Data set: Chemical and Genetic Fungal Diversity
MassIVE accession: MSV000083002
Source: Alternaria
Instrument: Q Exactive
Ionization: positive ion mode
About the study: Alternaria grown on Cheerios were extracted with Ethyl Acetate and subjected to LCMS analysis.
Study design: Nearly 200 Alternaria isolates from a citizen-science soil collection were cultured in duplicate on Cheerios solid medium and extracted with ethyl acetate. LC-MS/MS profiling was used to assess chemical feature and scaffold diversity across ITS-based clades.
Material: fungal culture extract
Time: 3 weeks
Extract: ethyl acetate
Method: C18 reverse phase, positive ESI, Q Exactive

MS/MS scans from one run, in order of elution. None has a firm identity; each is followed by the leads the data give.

{"Id": "F1", "SelectedIonMz": 452.2242, "ChargeState": "1+", "RetentionTimeS": 202, "Mz": [298.2004,84.0806,166.1586,452.2245,123.1165,299.2037], "I": [100.0,51.7,31.4,24.9,17.2,9.0], "ion": ["C16H28NO4+","C5H10N+","C11H20N+","C21H35NNaO8+ (precursor)","C9H15+",""]}
Tentatively COC(=O)CCC(=O)OCCN1C(C)(C)CC(OC(=O)CCC(=O)OC)CC1(C)C (C21H35NO8, [M+Na]+).
Ranked candidates for C21H35NO8 [M+Na]+: COC(=O)CCC(=O)OCCN1C(C)(C)CC(OC(=O)CCC(=O)OC)CC1(C)C (0.52) | not listed (0.48)

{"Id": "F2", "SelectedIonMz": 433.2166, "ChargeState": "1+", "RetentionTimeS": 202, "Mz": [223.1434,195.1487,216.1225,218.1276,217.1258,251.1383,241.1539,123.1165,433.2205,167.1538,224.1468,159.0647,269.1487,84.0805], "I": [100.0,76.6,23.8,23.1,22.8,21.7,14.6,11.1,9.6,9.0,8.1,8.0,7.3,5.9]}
Fragments with one fitting formula: 167.1538 C10H19N2+, 159.0647 C7H11O4+, 123.1165 C9H15+, 84.0805 C5H10N+. No confident formula. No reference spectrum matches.

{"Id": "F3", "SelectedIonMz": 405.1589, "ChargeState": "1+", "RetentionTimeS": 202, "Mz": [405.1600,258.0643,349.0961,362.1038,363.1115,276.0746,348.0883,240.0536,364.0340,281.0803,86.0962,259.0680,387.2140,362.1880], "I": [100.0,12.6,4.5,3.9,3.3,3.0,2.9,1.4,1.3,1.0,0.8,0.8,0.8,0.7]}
Precursor loses C3H6 to 363.1115, C4H8 to 349.0961. Fragments with one fitting formula: 86.0962 C5H12N+. No confident formula. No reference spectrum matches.

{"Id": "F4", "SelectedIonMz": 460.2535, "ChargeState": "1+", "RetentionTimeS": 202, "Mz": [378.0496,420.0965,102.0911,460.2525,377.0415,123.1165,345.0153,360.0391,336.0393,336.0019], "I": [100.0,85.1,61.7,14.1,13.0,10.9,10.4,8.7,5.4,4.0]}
Ion formula probably C22H38NO9+. This scan alone may not settle the call. Some main peaks are unassigned, so the spectrum may be mixed.

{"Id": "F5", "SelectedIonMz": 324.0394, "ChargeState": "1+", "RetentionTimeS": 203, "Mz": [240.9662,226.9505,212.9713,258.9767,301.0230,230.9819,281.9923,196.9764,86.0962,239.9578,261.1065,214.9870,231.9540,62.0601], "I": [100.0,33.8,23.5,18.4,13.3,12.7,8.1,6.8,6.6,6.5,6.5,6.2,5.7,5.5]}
Fragments with one fitting formula: 86.0962 C5H12N+, 62.0601 C2H8NO+. Candidate ion formulas, none certain: C12H16Cl2NO5+ 0.16. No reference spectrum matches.

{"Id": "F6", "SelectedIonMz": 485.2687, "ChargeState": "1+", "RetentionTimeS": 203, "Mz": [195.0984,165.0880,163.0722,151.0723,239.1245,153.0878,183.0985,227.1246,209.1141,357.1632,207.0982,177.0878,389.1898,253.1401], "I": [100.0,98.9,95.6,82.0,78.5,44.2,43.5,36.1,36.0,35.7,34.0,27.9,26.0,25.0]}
No confident formula. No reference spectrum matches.

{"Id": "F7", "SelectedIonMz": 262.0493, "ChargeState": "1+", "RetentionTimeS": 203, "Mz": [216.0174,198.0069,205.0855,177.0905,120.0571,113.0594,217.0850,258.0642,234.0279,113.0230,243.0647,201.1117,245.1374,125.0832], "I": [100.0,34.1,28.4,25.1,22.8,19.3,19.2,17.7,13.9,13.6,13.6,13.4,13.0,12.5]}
Reads as calcium adduct ion (CaC7H15N4O2Cl+).

{"Id": "F8", "SelectedIonMz": 430.2421, "ChargeState": "1+", "RetentionTimeS": 203, "Mz": [216.1225,159.0648,430.2423,123.1165,115.0387,81.0697,102.0911,84.0806,217.1259,99.0438,176.0913,242.1381], "I": [100.0,28.9,28.5,27.8,13.2,9.7,8.8,7.4,5.6,5.4,4.5,4.5], "ion": ["C10H18NO4+","C7H11O4+ (*CCOC(=O)CCC(=O)OC)","C21H36NO8+ (precursor)","C9H15+","C5H7O3+ (*C(=O)CCC(=O)OC)","C6H9+","C5H12NO+","C5H10N+ tetrahydropyridinium (piperidine type)","","C5H7O2+","C7H14NO4+","C12H20NO4+"]}
Likely COC(=O)CCC(=O)OCCN1C(C)(C)CC(OC(=O)CCC(=O)OC)CC1(C)C (C21H35NO8, [M+H]+).
Ranked candidates for C21H35NO8 [M+H]+: COC(=O)CCC(=O)OCCN1C(C)(C)CC(OC(=O)CCC(=O)OC)CC1(C)C (0.78) | not listed (0.22)

{"Id": "F9", "SelectedIonMz": 269.1490, "ChargeState": "1+", "RetentionTimeS": 203, "Mz": [269.1495,223.1435,224.1274,228.0601,246.0710,241.1540,177.0878,163.0723,138.1274,198.1120,178.1221,252.1223,156.0652,212.0785], "I": [100.0,31.8,30.3,23.7,12.7,11.8,9.9,9.2,8.7,8.3,6.7,6.2,4.9,4.6], "ion": ["C13H21N2O4+ (precursor)","C12H19N2O2+ (CH2O2 lost)","C12H18NO3+ (CH3NO lost)","","","C12H21N2O3+ (CO lost)","","","C9H16N+","C10H16NO3+ (C3H5NO lost)","C11H16NO+ (C2H5NO3 lost)","C13H18NO4+ (NH3 lost)","C7H10NO3+","C9H12N2O4+•"]}
Ion formula probably C13H21N2O4+.

{"Id": "F10", "SelectedIonMz": 385.1792, "ChargeState": "1+", "RetentionTimeS": 204, "Mz": [261.1064,337.1585,323.1430,338.1612,262.1093], "I": [100.0,88.3,16.9,8.2,6.3], "ion": ["","C12H22N6NaO4+ (CH4O2 lost)","C11H20N6NaO4+ (C2H6O2 lost)","",""]}
Ion formula probably C13H26N6NaO6+.
Ranked candidates for C13H26N6O6 [M+Na]+: COCN(COC)c1nc(N(CO)CO)nc(N(COC)COC)n1 (0.32) | COCN(CO)c1nc(N(CO)COC)nc(N(COC)COC)n1 (0.12) | not listed (0.56)

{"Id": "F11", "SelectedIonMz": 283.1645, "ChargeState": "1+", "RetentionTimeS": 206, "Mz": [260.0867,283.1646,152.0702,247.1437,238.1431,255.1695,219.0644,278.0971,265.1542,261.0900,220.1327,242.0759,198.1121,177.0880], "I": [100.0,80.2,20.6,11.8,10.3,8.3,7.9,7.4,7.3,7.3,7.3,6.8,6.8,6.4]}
Ion formula probably C14H23N2O4+. Another ion of the same compound would help confirm this.

{"Id": "F12", "SelectedIonMz": 455.1987, "ChargeState": "1+", "RetentionTimeS": 207, "Mz": [455.1986,427.2037,428.2066,263.1359,187.0570,291.1304,330.1151], "I": [100.0,31.1,3.4,2.1,1.7,1.3,1.3], "ion": ["C19H32N2NaO9+ (precursor)","C18H32N2NaO8+ (CO lost)","","C12H20N2NaO3+","C6H12NaO5+","C13H20N2NaO4+","C12H21NNaO8+"]}
Ion formula probably C19H32N2NaO9+.

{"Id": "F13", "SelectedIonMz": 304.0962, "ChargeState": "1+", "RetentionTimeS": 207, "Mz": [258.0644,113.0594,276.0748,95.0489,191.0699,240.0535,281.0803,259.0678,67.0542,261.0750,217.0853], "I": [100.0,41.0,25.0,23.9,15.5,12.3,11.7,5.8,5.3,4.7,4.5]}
Fragments with one fitting formula: 113.0594 C6H9O2+, 95.0489 C6H7O+, 67.0542 C5H7+. No confident formula. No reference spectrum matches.

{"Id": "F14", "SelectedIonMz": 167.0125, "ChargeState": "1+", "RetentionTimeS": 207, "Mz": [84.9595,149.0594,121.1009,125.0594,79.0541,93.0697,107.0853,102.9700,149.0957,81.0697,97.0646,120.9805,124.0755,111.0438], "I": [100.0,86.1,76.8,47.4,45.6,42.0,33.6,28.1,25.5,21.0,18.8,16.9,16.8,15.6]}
Reads as inorganic or metal-containing ion. This scan alone may not settle the call.

{"Id": "F15", "SelectedIonMz": 113.0595, "ChargeState": "1+", "RetentionTimeS": 208, "Mz": [113.0594,69.0334,96.0806,70.0286,67.0542,79.0541,70.0650,69.0698,68.0495,95.0488,96.0078,71.0491], "I": [100.0,64.8,9.8,5.3,5.0,4.9,4.8,4.0,4.0,3.6,2.8,2.6], "ion": ["C6H9O2+ (precursor)","C4H5O+ (C2H4O lost)","","","C5H7+ (CH2O2 lost)","","","C5H9+ (CO2 lost)","","C6H7O+ (H2O lost)","","C4H7O+ (C2H2O lost)"]}
Tentatively (Hydroxyethyl)methacrylate, C=C(C)C(=O)OCCO (C6H10O3, [M+H-H2O]+).
Ranked candidates for C6H10O3 [M+H-H2O]+: (Hydroxyethyl)methacrylate, C=C(C)C(=O)OCCO (0.67) | not listed (0.33)
